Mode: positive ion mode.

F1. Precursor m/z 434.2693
strong (>30%): 370.2713 [C22H37NNaO2+ (CH4OS lost)] 434.2694 [C23H41NNaO3S+ (precursor)]
medium (5-30%): 371.2743
Call: Best ion formula, uncertain: C23H41NNaO3S+. Confidence 0.51. RT = 6.0 min

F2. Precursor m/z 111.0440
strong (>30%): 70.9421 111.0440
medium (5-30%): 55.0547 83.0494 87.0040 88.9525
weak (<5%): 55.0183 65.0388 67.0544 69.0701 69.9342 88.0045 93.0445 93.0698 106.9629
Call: The ion is C6H7O2+. RT = 2.5 min

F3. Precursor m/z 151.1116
strong (>30%): 93.0696 [C7H9+ (C3H6O lost)] 151.1119 [C10H15O+ (precursor)]
medium (5-30%): 59.0318 67.0547 [C5H7+ (C5H8O lost)] 68.0300 81.0699 [C6H9+ (C4H6O lost)] 86.0167 91.0540 [C7H7+ (C3H8O lost)] 105.0697 [C8H9+ (C2H6O lost)] 123.0803 [C8H11O+ (C2H4 lost)] 139.8561
Call: Ion C10H15O+, likely [M+H]+ of C10H14O; structure open. Confidence 0.79. RT = 2.4 min.
Structure candidates for C10H14O [M+H]+, most likely first: 0.29 Perillaldehyde, C=C(C)C1CC=C(C=O)CC1; 0.05 Myrtenal, CC1(C)C2CC=C(C=O)C1C2; 0.66 other

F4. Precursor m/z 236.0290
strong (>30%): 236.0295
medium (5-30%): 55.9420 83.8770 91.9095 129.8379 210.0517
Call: Reads as inorganic or metal-containing ion. Confidence 0.65. RT = 2.4 min

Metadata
Organism or sample type: Mus musculus
Instrument: Q Exactive
Method: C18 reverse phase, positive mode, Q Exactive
Sleep: ad libitum
Extract: methanol-water (1:1)
Material: stool
Strain: C57BL/6N
Time: pre sleep deprivation
Treatment: MV
Latitude and longitude as deposited: 42.06 N, 87.67 W
Study: ONR Primary - Stool
Tags: sleep, GNPS, ONR, Stool, Metabolomics
Repository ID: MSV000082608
